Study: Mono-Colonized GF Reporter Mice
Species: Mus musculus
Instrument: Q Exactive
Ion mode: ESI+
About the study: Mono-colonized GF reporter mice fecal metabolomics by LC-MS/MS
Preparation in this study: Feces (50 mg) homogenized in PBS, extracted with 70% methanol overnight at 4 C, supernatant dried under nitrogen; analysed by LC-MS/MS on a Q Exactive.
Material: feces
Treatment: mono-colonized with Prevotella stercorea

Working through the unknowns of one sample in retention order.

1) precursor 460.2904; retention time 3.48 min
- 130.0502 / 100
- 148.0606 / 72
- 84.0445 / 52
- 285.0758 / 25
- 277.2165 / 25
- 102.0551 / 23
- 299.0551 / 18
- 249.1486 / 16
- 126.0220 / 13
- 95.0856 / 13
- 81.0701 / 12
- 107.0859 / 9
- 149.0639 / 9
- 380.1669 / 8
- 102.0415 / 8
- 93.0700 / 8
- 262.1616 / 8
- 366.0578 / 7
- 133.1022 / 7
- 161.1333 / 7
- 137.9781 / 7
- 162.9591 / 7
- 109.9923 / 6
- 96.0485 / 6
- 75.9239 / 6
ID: C23H42NO8+; most likely C23H41NO8 as [M+H]+. No structure assigned.
Ranked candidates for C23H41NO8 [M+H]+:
- O=C(O)CCCCCCCC(O)CCCCCCCCC(=O)NC(CCC(=O)O)C(=O)O (in silico): 13%
- not listed: 87%
Peak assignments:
- 277.2165 C18H29O2+ loss of C5H13NO6
- 249.1486 C15H21O3+
- 161.1333 C12H17+
- 148.0606 C5H10NO4+
- 133.1022 C10H13+
- 130.0502 C5H8NO3+
- 107.0859 C8H11+
- 102.0551 C4H8NO2+
- 95.0856 C7H11+
- 93.0700 C7H9+
- 84.0445 C4H6NO+
- 81.0701 C6H9+

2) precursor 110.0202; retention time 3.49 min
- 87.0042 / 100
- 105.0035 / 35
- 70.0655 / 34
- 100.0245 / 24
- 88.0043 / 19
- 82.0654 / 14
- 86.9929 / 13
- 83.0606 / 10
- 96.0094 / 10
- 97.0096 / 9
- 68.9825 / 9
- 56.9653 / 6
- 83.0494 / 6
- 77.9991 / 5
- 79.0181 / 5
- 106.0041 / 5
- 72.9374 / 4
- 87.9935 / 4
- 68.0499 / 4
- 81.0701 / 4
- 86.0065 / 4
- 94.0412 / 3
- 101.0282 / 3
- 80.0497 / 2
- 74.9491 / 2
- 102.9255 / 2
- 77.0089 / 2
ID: Reads as magnesium adduct ion (MgC2H4N3O+).

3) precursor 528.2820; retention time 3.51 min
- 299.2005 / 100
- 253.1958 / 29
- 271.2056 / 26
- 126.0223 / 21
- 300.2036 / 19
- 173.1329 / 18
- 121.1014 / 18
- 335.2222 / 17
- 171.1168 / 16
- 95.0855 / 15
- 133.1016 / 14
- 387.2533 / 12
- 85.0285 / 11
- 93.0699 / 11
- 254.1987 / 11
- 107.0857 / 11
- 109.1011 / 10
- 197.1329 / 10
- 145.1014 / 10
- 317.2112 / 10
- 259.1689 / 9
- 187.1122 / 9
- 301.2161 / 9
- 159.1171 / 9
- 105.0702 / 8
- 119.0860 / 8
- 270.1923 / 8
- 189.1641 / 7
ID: C26H42NO10+; most likely C26H38O10 as [M+NH4]+. No structure assigned.
Peak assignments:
- 387.2533 C24H35O4+ loss of C2H7NO6
- 335.2222 C20H31O4+ loss of C6H11NO6
- 317.2112 C20H29O3+
- 301.2161 C20H29O2+
- 299.2005 C20H27O2+
- 271.2056 C19H27O+
- 259.1689 C17H23O2+
- 253.1958 C19H25+
- 197.1329 C15H17+
- 189.1641 C14H21+
- 187.1122 C13H15O+
- 173.1329 C13H17+
- 171.1168 C13H15+
- 159.1171 C12H15+
- 145.1014 C11H13+
- 133.1016 C10H13+
- 121.1014 C9H13+
- 119.0860 C9H11+
- 109.1011 C8H13+
- 107.0857 C8H11+
- 105.0702 C8H9+
- 95.0855 C7H11+
- 93.0699 C7H9+
- 85.0285 C4H5O2+

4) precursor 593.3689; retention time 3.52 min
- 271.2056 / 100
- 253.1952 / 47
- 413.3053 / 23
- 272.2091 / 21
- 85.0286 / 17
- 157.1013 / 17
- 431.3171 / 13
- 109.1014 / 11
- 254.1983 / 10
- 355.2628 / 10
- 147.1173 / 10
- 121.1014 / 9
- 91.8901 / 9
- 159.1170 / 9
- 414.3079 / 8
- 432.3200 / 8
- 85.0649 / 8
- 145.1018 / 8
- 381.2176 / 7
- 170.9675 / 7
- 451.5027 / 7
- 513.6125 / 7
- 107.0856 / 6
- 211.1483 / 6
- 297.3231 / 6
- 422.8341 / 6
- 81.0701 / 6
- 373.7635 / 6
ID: Ion formula C33H53O9+; adduct and structure open. This scan alone may not settle the call.
Peak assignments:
- 431.3171 C27H43O4+ loss of C6H10O5
- 413.3053 C27H41O3+ loss of C6H12O6
- 355.2628 C24H35O2+
- 271.2056 C19H27O+
- 253.1952 C19H25+
- 211.1483 C16H19+
- 159.1170 C12H15+
- 157.1013 C12H13+
- 147.1173 C11H15+
- 145.1018 C11H13+
- 121.1014 C9H13+
- 109.1014 C8H13+
- 107.0856 C8H11+
- 85.0649 C5H9O+
- 85.0286 C4H5O2+
- 81.0701 C6H9+

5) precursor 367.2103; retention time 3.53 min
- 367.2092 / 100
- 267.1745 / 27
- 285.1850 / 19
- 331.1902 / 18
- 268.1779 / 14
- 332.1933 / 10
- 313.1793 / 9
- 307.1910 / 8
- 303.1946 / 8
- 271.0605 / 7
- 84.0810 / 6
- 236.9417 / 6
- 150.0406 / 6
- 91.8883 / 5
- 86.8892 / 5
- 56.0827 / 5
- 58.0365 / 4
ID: Neutral losses: 2 H2O to 331.1902, 3 H2O to 313.1793, CH2O2 + H2O to 303.1946. By mass alone: 84.0810 C5H10N+.

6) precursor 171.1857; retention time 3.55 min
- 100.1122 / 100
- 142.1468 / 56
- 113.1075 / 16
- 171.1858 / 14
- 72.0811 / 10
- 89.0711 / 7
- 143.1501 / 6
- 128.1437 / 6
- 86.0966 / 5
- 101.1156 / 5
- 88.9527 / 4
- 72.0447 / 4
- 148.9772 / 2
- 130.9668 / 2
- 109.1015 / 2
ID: C10H23N2+; most likely C10H22N2 as [M+H]+. No structure assigned.
Ranked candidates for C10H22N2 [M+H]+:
- N,N,N',N'-tetraethylethene-1,2-diamine, CCN(C=CN(CC)CC)CC: 17%
- not listed: 83%
Peak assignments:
- 171.1858 precursor
- 128.1437 C8H18N+ loss of C2H5N
- 113.1075 C6H13N2+ loss of C4H10
- 100.1122 C6H14N+ loss of C4H9N
- 86.0966 C5H12N+ loss of C5H11N
- 72.0811 C4H10N+ loss of C6H13N

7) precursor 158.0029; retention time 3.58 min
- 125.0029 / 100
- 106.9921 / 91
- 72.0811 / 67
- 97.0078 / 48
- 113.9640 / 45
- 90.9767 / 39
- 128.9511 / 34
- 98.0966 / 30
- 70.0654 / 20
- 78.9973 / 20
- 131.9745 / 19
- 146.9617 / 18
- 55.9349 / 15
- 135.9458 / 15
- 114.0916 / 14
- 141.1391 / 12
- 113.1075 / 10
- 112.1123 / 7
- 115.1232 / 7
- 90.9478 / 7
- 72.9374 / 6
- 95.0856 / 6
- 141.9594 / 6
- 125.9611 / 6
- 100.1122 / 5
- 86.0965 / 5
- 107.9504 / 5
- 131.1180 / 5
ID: Unknown.

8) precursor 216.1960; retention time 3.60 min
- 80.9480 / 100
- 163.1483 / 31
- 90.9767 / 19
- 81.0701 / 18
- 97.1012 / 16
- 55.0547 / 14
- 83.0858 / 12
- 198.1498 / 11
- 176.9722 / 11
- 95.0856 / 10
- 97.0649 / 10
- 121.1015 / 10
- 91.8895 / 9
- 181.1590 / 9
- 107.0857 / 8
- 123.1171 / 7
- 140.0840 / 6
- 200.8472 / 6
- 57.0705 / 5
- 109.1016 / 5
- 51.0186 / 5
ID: Ion formula C12H26NO2+; adduct and structure open. Much of the strong signal is not assigned to this ion.

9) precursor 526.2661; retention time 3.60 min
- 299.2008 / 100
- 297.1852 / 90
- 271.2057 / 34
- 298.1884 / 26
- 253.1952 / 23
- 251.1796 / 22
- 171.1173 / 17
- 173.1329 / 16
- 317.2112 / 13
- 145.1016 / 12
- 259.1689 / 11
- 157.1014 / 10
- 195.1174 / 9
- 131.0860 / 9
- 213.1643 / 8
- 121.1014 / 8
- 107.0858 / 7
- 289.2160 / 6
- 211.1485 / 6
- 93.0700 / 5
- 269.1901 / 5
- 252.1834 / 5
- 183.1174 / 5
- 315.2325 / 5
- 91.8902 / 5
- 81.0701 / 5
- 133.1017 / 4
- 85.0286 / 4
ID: Best ion formula, uncertain: C26H40NO10+.
Peak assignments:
- 317.2112 C20H29O3+
- 315.2325 C21H31O2+
- 299.2008 C20H27O2+
- 297.1852 C20H25O2+
- 289.2160 C19H29O2+
- 271.2057 C19H27O+
- 269.1901 C19H25O+
- 259.1689 C17H23O2+
- 253.1952 C19H25+
- 251.1796 C19H23+
- 213.1643 C16H21+
- 211.1485 C16H19+
- 195.1174 C15H15+
- 183.1174 C14H15+
- 173.1329 C13H17+
- 171.1173 C13H15+
- 157.1014 C12H13+
- 145.1016 C11H13+
- 131.0860 C10H11+
- 121.1014 C9H13+
- 107.0858 C8H11+
- 93.0700 C7H9+
- 81.0701 C6H9+

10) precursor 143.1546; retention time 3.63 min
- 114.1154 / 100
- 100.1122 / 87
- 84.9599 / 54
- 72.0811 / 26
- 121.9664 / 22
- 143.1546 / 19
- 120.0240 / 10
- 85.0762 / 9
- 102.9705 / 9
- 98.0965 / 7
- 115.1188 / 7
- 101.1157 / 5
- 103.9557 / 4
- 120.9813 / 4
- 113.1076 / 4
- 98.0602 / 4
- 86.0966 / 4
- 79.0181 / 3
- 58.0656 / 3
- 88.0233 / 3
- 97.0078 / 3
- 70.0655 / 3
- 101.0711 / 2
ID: C8H19N2+; most likely C8H18N2 as [M+H]+. No structure assigned.
Peak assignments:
- 143.1546 precursor
- 113.1076 C6H13N2+ loss of C2H6
- 100.1122 C6H14N+ loss of C2H5N
- 98.0965 C6H12N+ loss of C2H7N
- 85.0762 C4H9N2+ loss of C4H10
- 72.0811 C4H10N+ loss of C4H9N

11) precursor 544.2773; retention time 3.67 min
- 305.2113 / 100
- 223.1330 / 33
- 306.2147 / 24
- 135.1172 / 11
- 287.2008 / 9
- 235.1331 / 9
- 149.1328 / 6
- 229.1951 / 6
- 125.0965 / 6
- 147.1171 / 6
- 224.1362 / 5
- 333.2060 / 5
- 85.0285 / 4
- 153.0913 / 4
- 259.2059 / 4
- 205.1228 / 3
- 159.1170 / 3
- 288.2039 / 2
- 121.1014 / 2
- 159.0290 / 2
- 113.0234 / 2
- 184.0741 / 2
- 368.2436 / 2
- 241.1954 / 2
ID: Best ion formula, uncertain: C26H42NO11+.
Peak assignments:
- 333.2060 C20H29O4+
- 305.2113 C19H29O3+
- 287.2008 C19H27O2+
- 235.1331 C14H19O3+
- 229.1951 C17H25+
- 223.1330 C13H19O3+
- 149.1328 C11H17+
- 147.1171 C11H15+
- 135.1172 C10H15+
- 125.0965 C8H13O+
- 85.0285 C4H5O2+

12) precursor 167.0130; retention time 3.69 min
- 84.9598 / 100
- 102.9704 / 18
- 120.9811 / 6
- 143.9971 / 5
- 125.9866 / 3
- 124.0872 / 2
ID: Likely inorganic or metal-containing ion.

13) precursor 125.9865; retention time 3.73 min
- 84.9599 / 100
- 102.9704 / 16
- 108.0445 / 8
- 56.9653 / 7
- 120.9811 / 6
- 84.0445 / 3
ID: Reads as calcium adduct ion (CaC3H4NO2+).

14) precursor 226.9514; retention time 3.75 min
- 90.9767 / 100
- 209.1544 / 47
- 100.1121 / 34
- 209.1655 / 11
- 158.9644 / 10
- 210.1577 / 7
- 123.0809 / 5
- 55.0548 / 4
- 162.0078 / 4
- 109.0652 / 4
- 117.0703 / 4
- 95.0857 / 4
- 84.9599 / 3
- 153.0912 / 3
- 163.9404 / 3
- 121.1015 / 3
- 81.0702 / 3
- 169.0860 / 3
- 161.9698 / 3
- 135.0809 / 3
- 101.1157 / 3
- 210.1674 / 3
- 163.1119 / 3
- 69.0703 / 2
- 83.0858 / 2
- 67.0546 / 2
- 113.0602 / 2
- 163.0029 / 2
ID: Reads as salt cluster ion (C3H3O6Na4+).

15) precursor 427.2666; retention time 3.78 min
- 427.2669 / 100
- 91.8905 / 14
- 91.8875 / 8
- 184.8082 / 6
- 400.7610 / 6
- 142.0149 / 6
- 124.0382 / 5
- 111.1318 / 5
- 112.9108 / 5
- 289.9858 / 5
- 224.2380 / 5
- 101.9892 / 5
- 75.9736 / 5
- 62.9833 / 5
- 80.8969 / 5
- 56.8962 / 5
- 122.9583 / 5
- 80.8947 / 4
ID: Best ion formula, uncertain: C21H40NaO7+. Another ion of the same compound would help confirm this.

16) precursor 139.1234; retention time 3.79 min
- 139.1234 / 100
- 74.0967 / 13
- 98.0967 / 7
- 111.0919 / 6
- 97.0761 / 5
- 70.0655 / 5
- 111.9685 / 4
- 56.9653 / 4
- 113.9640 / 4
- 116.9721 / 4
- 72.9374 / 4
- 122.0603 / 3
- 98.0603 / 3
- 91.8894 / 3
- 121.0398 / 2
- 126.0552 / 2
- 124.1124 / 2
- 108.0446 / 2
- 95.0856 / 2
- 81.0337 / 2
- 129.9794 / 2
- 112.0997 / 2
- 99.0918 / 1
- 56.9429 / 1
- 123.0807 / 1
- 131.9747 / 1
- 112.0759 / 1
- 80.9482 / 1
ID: Best ion formula, uncertain: C8H15N2+. This scan alone may not settle the call.

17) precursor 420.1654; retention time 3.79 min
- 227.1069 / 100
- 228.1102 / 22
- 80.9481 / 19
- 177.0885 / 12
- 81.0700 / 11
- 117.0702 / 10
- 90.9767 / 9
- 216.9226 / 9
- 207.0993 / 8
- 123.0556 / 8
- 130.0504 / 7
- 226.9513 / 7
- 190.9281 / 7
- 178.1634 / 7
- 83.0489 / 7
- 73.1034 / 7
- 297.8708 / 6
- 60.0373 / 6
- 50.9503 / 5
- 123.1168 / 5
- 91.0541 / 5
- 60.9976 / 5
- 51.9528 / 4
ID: C21H26NO8+; most likely C21H22O8 as [M+NH4]+. No structure assigned.
Ranked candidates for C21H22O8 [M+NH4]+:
- O=C(O)C1OC(Oc2ccc3c(c2)OCC(c2ccccc2)C3)C(O)C(O)C1O (in silico): 16%
- not listed: 84%
Peak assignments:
- 227.1069 C15H15O2+ loss of C6H11NO6
- 123.1168 C9H15+
- 117.0702 C9H9+
- 91.0541 C7H7+
- 83.0489 C5H7O+
- 81.0700 C6H9+

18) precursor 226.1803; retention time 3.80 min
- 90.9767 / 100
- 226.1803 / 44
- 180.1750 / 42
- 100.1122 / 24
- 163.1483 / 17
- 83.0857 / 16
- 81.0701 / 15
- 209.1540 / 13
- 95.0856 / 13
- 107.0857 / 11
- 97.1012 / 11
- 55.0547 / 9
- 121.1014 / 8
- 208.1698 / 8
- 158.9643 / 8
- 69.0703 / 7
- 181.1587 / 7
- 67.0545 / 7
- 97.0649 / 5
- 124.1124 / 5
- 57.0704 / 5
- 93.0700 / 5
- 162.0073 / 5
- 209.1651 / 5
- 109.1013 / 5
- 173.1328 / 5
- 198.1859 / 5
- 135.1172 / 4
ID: Best ion formula, uncertain: C13H24NO2+.
Peak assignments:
- 226.1803 precursor
- 209.1540 C13H21O2+ loss of NH3
- 208.1698 C13H22NO+ loss of H2O
- 198.1859 C12H24NO+ loss of CO
- 181.1587 C12H21O+ loss of CH3NO
- 180.1750 C12H22N+ loss of CH2O2
- 173.1328 C13H17+ loss of 2 H2O + NH3
- 163.1483 C12H19+ loss of CH5NO2
- 135.1172 C10H15+ loss of C3H9NO2
- 124.1124 C8H14N+ loss of C5H10O2
- 121.1014 C9H13+ loss of C4H11NO2
- 109.1013 C8H13+ loss of C5H11NO2
- 107.0857 C8H11+ loss of C5H13NO2
- 100.1122 C6H14N+ loss of C7H10O2
- 97.1012 C7H13+ loss of C6H11NO2
- 97.0649 C6H9O+ loss of C7H15NO
- 95.0856 C7H11+ loss of C6H13NO2
- 93.0700 C7H9+ loss of C6H15NO2
- 83.0857 C6H11+ loss of C7H13NO2
- 81.0701 C6H9+ loss of C7H15NO2
- 69.0703 C5H9+ loss of C8H15NO2
- 67.0545 C5H7+ loss of C8H17NO2
- 57.0704 C4H9+ loss of C9H15NO2
- 55.0547 C4H7+ loss of C9H17NO2

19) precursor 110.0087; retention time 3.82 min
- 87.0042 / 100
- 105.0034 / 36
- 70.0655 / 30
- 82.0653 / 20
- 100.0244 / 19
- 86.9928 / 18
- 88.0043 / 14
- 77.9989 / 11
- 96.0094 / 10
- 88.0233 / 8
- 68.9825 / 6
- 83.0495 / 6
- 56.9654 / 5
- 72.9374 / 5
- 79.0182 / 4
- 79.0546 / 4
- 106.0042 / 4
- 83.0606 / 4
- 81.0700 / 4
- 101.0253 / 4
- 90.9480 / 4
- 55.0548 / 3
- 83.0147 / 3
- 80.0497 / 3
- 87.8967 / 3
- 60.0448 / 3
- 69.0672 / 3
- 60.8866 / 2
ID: Reads as magnesium adduct ion (MgC3H4NO2+).
